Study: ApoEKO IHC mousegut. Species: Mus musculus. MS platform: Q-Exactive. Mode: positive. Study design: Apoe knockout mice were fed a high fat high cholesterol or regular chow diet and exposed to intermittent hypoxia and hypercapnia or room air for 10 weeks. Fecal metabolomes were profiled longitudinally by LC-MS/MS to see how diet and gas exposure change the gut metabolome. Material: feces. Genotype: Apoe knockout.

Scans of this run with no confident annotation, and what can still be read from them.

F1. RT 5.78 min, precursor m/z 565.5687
57.0704 / 3; 69.0704 / 3; 81.0702 / 4 C6H9+; 93.0702 / 3; 94.0653 / 2; 95.0858 / 5 C7H11+; 97.1015 / 2; 109.1016 / 3; 165.0913 / 2; 264.2699 / 2; 281.2957 / 31 C18H37N2+; 282.2798 / 100 C18H36NO+; 283.2832 / 19; 299.3064 / 23 C18H39N2O+; 300.3102 / 4; 309.3271 / 31 C20H41N2+; 310.3113 / 91 C20H40NO+; 311.3146 / 21; 327.3376 / 20 C20H43N2O+; 328.3412 / 4; 565.5678 / 7 precursor
Call: Likely N-[2-(hexadecanoylamino)ethyl]octadecanamide, CCCCCCCCCCCCCCCCCC(=O)NCCNC(=O)CCCCCCCCCCCCCCC or a close isomer (C36H72N2O2, [M+H]+). Class: Fatty Acyls. Confidence 0.73.
Chance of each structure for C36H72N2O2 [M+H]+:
  N-[2-(hexadecanoylamino)ethyl]octadecanamide, CCCCCCCCCCCCCCCCCC(=O)NCCNC(=O)CCCCCCCCCCCCCCC: 0.73
  not listed: 0.27

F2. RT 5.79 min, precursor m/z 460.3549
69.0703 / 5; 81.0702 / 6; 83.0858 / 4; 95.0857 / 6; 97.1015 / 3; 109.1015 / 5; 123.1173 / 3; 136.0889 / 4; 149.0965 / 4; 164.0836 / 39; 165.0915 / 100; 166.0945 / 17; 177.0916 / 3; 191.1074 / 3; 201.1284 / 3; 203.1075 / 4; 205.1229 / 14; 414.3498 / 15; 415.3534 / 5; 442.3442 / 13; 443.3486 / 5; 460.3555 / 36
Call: Precursor loses H2O to 442.3442, CH2O2 to 414.3498. Tentative formulas, best first: C27H46N3O3+ (score 0.76, explains 86%); C25H51NO4P+ (score 0.13, explains 80%). If right, neutral C27H45N3O3, [M+H]+. If C27H46N3O3+: fragment formulas: 442.3442 C27H44N3O2+, 414.3498 C26H44N3O+, 205.1229 C13H17O2+, 203.1075 C13H15O2+, 165.0915 C10H13O2+, 149.0965 C10H13O+, 109.1015 C8H13+, 95.0857 C7H11+, 81.0702 C6H9+, 69.0703 C5H9+. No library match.

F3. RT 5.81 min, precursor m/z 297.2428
55.0548 / 12 C4H7+; 67.0547 / 48 C5H7+; 69.0703 / 22 C5H9+; 81.0702 / 91 C6H9+; 83.0858 / 28 C6H11+; 93.0701 / 20 C7H9+; 95.0857 / 100 C7H11+; 97.1014 / 27 C7H13+; 107.0858 / 15 C8H11+; 109.1016 / 45 C8H13+; 119.0861 / 11 C9H11+; 121.1016 / 31 C9H13+; 123.1173 / 26 C9H15+; 133.1017 / 14 C10H13+; 135.1175 / 19 C10H15+; 137.1332 / 11 C10H17+; 147.1173 / 16 C11H15+; 149.1327 / 10 C11H17+; 161.1328 / 17 C12H17+; 256.2640 / 10; 261.2217 / 11 C18H29O+; 279.2325 / 14 C18H31O2+
Call: Tentatively the lipid FA 18:1;O2 (C18H34O4, [M+H-H2O]+). Confidence 0.55.

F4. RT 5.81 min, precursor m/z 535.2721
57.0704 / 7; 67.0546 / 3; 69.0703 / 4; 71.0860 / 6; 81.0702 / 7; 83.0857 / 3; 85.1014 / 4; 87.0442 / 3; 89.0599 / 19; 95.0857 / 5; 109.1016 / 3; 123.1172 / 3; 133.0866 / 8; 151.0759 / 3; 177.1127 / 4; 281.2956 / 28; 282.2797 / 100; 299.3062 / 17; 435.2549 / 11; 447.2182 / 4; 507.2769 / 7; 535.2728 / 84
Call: Small ions: 133.0866 C6H13O3+, 95.0857 C7H11+, 89.0599 C4H9O2+, 81.0702 C6H9+, 71.0860 C5H11+, 57.0704 C4H9+. Possible markers: 89.0599 (polyethylene glycol unit). No confident formula. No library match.

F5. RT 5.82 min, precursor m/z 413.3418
57.0705 / 4; 69.0703 / 9 C5H9+; 81.0701 / 6 C6H9+; 83.0858 / 6 C6H11+; 95.0857 / 8 C7H11+; 97.1014 / 5 C7H13+; 109.1016 / 6 C8H13+; 123.1172 / 4; 150.0680 / 14 C9H10O2+•; 151.0759 / 100 C9H11O2+; 152.0791 / 7; 152.0838 / 3; 165.0915 / 12 C10H13O2+; 177.0916 / 11 C11H13O2+; 189.0918 / 4 C12H13O2+; 191.1074 / 31 C12H15O2+; 192.1107 / 3; 203.1077 / 4; 205.1230 / 13 C13H17O2+; 219.1021 / 3; 291.1596 / 6; 413.3423 / 13 precursor
Call: Tentatively CC(C)=CCCC(C)CCCC(C)=CCCC1(C)CCc2cc(O)c(C)c(C)c2O1 or a related isomer (C28H44O2, [M+H]+). Class: Prenol lipids. Confidence 0.51.
Chance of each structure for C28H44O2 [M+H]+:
  CC(C)=CCCC(C)CCCC(C)=CCCC1(C)CCc2cc(O)c(C)c(C)c2O1: 0.38
  CC(=CCCC1(C)CCc2c(C)c(O)cc(C)c2O1)CCC=C(C)CCCC(C)C: 0.19
  not listed: 0.43

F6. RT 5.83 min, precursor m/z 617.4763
59.0497 / 39 C3H7O+; 67.0547 / 15 C5H7+; 69.0703 / 15 C5H9+; 81.0702 / 29 C6H9+; 83.0858 / 11 C6H11+; 93.0702 / 13 C7H9+; 95.0858 / 30 C7H11+; 97.1014 / 11 C7H13+; 99.0807 / 10 C6H11O+; 107.0858 / 16 C8H11+; 109.1016 / 24 C8H13+; 119.0861 / 12 C9H11+; 121.1016 / 17 C9H13+; 123.1173 / 12 C9H15+; 131.0862 / 11 C10H11+; 135.1173 / 12 C10H15+; 264.2692 / 26; 299.1393 / 15; 319.2249 / 100 C18H32NaO3+; 320.2284 / 25; 321.2407 / 62 C18H34NaO3+; 617.4764 / 28 precursor
Call: Tentative composition C36H66NaO6+.

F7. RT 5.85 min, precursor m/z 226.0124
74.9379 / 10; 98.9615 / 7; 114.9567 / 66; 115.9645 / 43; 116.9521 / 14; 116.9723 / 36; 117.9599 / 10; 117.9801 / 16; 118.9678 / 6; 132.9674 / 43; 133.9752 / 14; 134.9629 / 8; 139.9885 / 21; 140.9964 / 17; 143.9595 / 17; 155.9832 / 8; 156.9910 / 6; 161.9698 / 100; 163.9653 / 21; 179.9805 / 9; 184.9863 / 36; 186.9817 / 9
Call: Likely inorganic or metal-containing ion. Confidence 0.80.

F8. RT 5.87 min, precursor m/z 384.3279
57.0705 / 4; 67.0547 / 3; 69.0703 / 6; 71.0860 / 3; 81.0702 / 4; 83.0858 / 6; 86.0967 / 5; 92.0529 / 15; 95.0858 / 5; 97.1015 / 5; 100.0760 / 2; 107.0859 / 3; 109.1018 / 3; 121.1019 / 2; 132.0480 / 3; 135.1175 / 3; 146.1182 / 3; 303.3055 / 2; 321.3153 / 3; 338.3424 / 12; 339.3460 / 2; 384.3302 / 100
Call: Small ions: 146.1182 C7H16NO2+, 135.1175 C10H15+, 121.1019 C9H13+, 109.1018 C8H13+, 107.0859 C8H11+, 100.0760 C5H10NO+, 97.1015 C7H13+, 95.0858 C7H11+, 86.0967 C5H12N+, 83.0858 C6H11+, 81.0702 C6H9+, 71.0860 C5H11+, 69.0703 C5H9+, 67.0547 C5H7+, 57.0705 C4H9+. Possible markers: 86.0967 (leucine or isoleucine immonium). No confident formula. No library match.
